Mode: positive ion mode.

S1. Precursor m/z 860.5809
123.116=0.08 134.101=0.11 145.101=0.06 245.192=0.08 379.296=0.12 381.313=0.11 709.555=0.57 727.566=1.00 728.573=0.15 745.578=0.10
By mass alone: 145.101 C11H13+, 123.116 C9H15+. No confident formula. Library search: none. Retention 3.9 min.

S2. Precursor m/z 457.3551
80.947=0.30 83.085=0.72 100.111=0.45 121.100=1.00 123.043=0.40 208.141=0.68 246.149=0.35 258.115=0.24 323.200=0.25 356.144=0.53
Tentative composition C24H50NaO6+. Another ion of the same compound would help confirm this. Retention 4.0 min.

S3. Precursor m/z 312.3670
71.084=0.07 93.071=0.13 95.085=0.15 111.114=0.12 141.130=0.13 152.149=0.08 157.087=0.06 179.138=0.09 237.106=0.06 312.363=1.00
By mass alone: 95.085 C7H11+. No confident formula. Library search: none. Retention 4.0 min.

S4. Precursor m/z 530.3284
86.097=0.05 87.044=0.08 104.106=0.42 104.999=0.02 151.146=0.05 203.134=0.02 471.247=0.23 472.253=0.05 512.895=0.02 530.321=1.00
Probably LPC 17:1, C25H50NO7P, as [M+Na]+. (p = 0.80). Retention 3.5 min.
Assigned peaks: 530.321 = C25H50NNaO7P+ precursor | 471.247 = C22H41NaO7P+ loss of C3H9N | 104.106 = C5H14NO+ | 87.044 = C4H7O2+ | 86.097 = C5H12N+

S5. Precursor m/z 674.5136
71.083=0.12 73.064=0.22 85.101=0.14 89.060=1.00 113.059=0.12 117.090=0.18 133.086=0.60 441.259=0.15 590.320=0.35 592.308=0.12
Tentative composition C33H72NO12+. This scan alone may not settle the call. (p = 0.72). Retention 3.2 min.
Assigned peaks: 133.086 = C6H13O3+ | 117.090 = C6H13O2+ | 113.059 = C6H9O2+ | 89.060 = C4H9O2+ | 85.101 = C6H13+ | 73.064 = C4H9O+

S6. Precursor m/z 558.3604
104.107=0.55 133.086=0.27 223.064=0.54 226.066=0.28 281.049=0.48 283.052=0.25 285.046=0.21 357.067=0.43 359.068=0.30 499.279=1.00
Tentative composition C27H54NNaO7P+. This scan alone may not settle the call. Retention 4.0 min.

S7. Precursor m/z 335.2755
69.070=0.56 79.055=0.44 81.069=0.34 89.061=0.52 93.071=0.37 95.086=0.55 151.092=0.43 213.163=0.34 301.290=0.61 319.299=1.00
By mass alone: 95.086 C7H11+, 93.071 C7H9+, 81.069 C6H9+, 79.055 C6H7+, 69.070 C5H9+. No confident formula. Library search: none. Retention 3.6 min.

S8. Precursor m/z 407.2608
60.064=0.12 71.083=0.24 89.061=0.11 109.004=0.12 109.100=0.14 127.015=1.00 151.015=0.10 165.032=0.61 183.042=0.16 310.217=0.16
By mass alone: 89.061 C4H9O2+. Candidate ion formulas, none certain: C20H40O6P+ (74% of fragment height). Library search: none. Retention 3.9 min.

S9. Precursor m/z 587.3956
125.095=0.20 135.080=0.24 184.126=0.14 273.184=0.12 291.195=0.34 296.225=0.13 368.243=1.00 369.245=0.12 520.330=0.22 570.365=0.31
Mass differences fit NH3 to 570.365. No confident formula. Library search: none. Retention 3.2 min.

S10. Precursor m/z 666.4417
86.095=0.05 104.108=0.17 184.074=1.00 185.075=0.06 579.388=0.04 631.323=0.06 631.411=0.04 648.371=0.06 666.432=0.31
A weak lead: PC 25:1;O2, C33H64NO10P, [M+H]+. This scan alone may not settle the call. (p = 0.61). Retention 3.8 min.
Assigned peaks: 666.432 = C33H65NO10P+ precursor | 184.074 = C5H15NO4P+

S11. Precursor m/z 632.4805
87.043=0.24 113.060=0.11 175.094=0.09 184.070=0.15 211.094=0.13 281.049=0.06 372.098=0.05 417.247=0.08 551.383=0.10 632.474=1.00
By mass alone: 113.060 C6H9O2+, 87.043 C4H7O2+. No confident formula. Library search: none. Retention 3.8 min.

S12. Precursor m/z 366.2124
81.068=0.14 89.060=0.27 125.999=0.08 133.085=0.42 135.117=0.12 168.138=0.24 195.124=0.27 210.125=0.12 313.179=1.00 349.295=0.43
By mass alone: 135.117 C10H15+, 89.060 C4H9O2+. Commonly read as 89.060 (polyethylene glycol unit), though other structures fit. No confident formula. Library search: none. Retention 3.4 min.

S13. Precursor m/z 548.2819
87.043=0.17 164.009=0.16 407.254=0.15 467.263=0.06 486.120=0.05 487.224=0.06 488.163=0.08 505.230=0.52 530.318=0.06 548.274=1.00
A weak lead: LPE 22:6, C27H44NO7P, [M+Na]+. (p = 0.63). Retention 3.4 min.
Assigned peaks: 548.274 = C27H44NNaO7P+ precursor | 505.230 = C25H39NaO7P+ loss of C2H5N | 487.224 = C25H37NaO6P+ loss of C2H7NO | 407.254 = C25H36NaO3+ | 164.009 = C2H8NNaO4P+ | 87.043 = C4H7O2+

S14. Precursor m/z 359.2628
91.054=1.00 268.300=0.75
Tentative composition C23H35O3+. This scan alone may not settle the call. (p = 0.73). Retention 3.6 min.
Assigned peaks: 91.054 = C7H7+

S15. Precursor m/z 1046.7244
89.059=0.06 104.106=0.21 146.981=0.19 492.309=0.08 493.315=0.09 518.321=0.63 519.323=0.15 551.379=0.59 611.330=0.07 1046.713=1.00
By mass alone: 104.106 C5H14NO+, 89.059 C4H9O2+. Commonly read as 104.106 (choline), though other structures fit. No confident formula. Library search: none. Retention 3.6 min.

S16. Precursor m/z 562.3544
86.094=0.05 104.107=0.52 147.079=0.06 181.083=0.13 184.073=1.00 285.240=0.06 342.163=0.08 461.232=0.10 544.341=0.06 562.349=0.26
Probably PC 20:2, C28H52NO8P, as [M+H]+. (p = 0.80). Retention 3.4 min.
Assigned peaks: 562.349 = C28H53NO8P+ precursor | 544.341 = C28H51NO7P+ loss of H2O | 461.232 = C22H38O8P+ | 184.073 = C5H15NO4P+ | 104.107 = C5H14NO+

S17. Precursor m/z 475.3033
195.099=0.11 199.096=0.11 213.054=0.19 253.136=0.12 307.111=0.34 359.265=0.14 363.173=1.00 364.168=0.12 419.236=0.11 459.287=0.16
C28H44O4P+; most likely C28H43O4P as [M+H]+. No structure assigned. This scan alone may not settle the call. (p = 0.75). Retention 3.4 min.
Assigned peaks: 419.236 = C24H36O4P+ loss of C4H8 | 363.173 = C20H28O4P+ | 307.111 = C16H20O4P+
Chance of each structure for C28H43O4P [M+H]+: 29% bis(2,4-ditert-butylphenyl) hydrogen phosphate, CC(C)(C)c1ccc(OP(=O)(O)Oc2ccc(C(C)(C)C)cc2C(C)(C)C)c(C(C)(C)C)c1 | 5% bis(2,6-ditert-butylphenyl) hydrogen phosphate, CC(C)(C)c1cccc(C(C)(C)C)c1OP(=O)(O)Oc1c(C(C)(C)C)cccc1C(C)(C)C | 3% CC(C)(C)CC(C)(C)c1ccc(OP(=O)(O)Oc2ccc(C(C)(C)CC(C)(C)C)cc2)cc1 | 63% other

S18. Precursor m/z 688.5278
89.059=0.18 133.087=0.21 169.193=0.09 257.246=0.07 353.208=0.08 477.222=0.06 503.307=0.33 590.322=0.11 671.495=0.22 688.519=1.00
C34H74NO12+; most likely C34H70O12 as [M+NH4]+. No structure assigned. (p = 0.72). Retention 3.4 min.
Assigned peaks: 688.519 = C34H74NO12+ precursor | 671.495 = C34H71O12+ loss of NH3 | 503.307 = C22H47O12+ | 257.246 = C16H33O2+ | 89.059 = C4H9O2+
Chance of each structure for C34H70O12 [M+NH4]+: 20% CCCCCCCCCCCCOCCOCCOCCOCCOCCOCCOCCOCCOCCOCCOCCO | 80% other

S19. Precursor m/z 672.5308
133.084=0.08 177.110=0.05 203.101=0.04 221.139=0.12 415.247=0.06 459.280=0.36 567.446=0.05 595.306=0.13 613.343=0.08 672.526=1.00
C34H74NO11+; most likely C34H70O11 as [M+NH4]+. No structure assigned. Likely class: Organooxygen compounds. This scan alone may not settle the call. (p = 0.86). Retention 3.8 min.
Assigned peaks: 672.526 = C34H74NO11+ precursor | 567.446 = C30H63O9+ | 459.280 = C20H43O11+ | 221.139 = C10H21O5+
Chance of each structure for C34H70O11 [M+NH4]+: 25% CCCCCCCCCCCCCCOCCOCCOCCOCCOCCOCCOCCOCCOCCOCCO | 5% CCCCCCCCCCCCC(C)OCCOCCOCCOCCOCCOCCOCCOCCOCCOCCO (in silico) | 70% other

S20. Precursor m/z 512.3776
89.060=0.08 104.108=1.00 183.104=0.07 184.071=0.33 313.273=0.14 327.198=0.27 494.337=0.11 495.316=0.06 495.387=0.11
C25H55NO7P+; most likely C25H54NO7P as [M+H]+. No structure assigned. Likely class: Glycerophospholipids. This scan alone may not settle the call. (p = 0.88). Retention 3.6 min.
Assigned peaks: 313.273 = C19H37O3+ | 104.108 = C5H14NO+
Chance of each structure for C25H54NO7P [M+H]+: 30% 1-O-(2-methoxyhexadecyl)-glycerol-3-phosphocholine, CCCCCCCCCCCCCCC(COCC(O)COP(=O)([O-])OCC[N+](C)(C)C)OC | 70% other

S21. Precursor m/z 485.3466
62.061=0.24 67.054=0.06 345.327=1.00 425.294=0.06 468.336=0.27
By mass alone: 67.054 C5H7+, 62.061 C2H8NO+. No confident formula. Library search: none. Retention 3.8 min.

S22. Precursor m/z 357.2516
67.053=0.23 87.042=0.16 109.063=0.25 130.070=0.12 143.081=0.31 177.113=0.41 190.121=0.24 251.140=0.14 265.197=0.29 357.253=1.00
By mass alone: 143.081 C6H11N2O2+, 67.053 C5H7+. No confident formula. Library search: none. Retention 3.5 min.

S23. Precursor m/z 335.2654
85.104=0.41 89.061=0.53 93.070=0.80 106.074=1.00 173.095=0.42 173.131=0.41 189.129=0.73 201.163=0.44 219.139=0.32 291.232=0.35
By mass alone: 93.070 C7H9+. No confident formula. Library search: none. Retention 3.6 min.

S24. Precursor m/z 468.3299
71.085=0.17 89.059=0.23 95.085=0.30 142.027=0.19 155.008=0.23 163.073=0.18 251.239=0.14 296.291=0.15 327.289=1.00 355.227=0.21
By mass alone: 95.085 C7H11+, 89.059 C4H9O2+, 71.085 C5H11+. Commonly read as 89.059 (polyethylene glycol unit), though other structures fit. No confident formula. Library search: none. Retention 3.8 min.

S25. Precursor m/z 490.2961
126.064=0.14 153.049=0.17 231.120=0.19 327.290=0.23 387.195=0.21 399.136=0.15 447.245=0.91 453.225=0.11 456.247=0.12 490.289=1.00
Tentative composition C22H46NNaO7P+. Retention 4.0 min.

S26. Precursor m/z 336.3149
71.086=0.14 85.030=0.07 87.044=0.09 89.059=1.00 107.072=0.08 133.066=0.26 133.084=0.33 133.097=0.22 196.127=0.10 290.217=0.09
[M+NH4]+ of C18H38O4; a weak lead is Triethylene Glycol Monododecyl Ether, CCCCCCCCCCCCOCCOCCOCCO or something close to it. Likely class: Organooxygen compounds. This scan alone may not settle the call. (p = 0.62). Retention 3.1 min.
Assigned peaks: 87.044 = C4H7O2+ | 71.086 = C5H11+
Chance of each structure for C18H38O4 [M+NH4]+: 62% Triethylene Glycol Monododecyl Ether, CCCCCCCCCCCCOCCOCCOCCO | 5% 2-[2-[2-(10-methylundecoxy)ethoxy]ethoxy]ethanol, CC(C)CCCCCCCCCOCCOCCOCCO | 4% 2-[2-[2-(3-methylundecoxy)ethoxy]ethoxy]ethanol, CCCCCCCCC(C)CCOCCOCCOCCO | 3% 2-[2-[2-(9-methylundecoxy)ethoxy]ethoxy]ethanol, CCC(C)CCCCCCCCOCCOCCOCCO | 26% other

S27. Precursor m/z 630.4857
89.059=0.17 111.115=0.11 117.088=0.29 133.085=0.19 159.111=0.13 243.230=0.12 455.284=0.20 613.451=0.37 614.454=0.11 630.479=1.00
Composition C31H68NO11+; not identified further. This scan alone may not settle the call. Retention 3.3 min.

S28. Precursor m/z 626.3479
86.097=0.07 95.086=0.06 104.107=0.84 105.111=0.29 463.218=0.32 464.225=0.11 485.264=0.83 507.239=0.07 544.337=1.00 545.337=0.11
By mass alone: 104.107 C5H14NO+, 95.086 C7H11+, 86.097 C5H12N+. Commonly read as 104.107 (choline), though other structures fit. No confident formula. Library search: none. Retention 3.7 min.

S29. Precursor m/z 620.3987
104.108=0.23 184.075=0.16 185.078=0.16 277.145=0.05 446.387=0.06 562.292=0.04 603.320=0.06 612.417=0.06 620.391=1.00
Tentative composition C31H59NO9P+. Retention 3.7 min.

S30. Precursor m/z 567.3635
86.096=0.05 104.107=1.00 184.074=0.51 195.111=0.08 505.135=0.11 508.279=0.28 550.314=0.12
By mass alone: 104.107 C5H14NO+, 86.096 C5H12N+. Commonly read as 104.107 (choline), though other structures fit. No confident formula. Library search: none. Retention 3.7 min.

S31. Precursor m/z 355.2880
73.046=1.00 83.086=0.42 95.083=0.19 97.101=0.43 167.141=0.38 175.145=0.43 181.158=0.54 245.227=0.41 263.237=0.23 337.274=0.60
Mass differences fit H2O to 337.274. By mass alone: 97.101 C7H13+, 83.086 C6H11+. No confident formula. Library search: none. Retention 3.9 min.

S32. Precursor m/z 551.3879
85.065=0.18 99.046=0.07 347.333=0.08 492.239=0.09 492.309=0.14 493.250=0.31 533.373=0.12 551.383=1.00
Mass differences fit H2O to 533.373, C3H9N to 492.309. By mass alone: 85.065 C5H9O+. No confident formula. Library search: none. Retention 3.6 min.

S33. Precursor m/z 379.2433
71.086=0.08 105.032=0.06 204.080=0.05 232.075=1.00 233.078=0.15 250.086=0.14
[M+NH4]+ of C24H27NO2, probably Octocrylene, CCCCC(CC)COC(=O)C(C#N)=C(c1ccccc1)c1ccccc1. Some main peaks are unassigned, so the spectrum may be mixed. Retention 3.6 min.

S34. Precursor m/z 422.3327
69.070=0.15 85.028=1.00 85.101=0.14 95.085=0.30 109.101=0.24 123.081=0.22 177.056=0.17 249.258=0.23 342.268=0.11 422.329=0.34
Tentative composition C25H44NO4+. This scan alone may not settle the call. (p = 0.63). Retention 3.1 min.
Assigned peaks: 422.329 = C25H44NO4+ precursor | 249.258 = C18H33+ | 123.081 = C8H11O+ | 109.101 = C8H13+ | 95.085 = C7H11+ | 85.101 = C6H13+ | 85.028 = C4H5O2+ | 69.070 = C5H9+

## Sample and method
MS platform: 6560 Q-TOF LC/MS
Study design: Untargeted LC-HRMS lipidomics platform applied to zebrafish liver tissue.
Preparation in this study: Lipid extraction of zebrafish liver; LC-MS/MS on an Agilent 6560 ion mobility Q-TOF, MS2 acquisition of pooled QC samples.
Run type: pooled QC
Dataset: Lipidomics of zebrafish liver tissues
Tags: lipidomics
Repository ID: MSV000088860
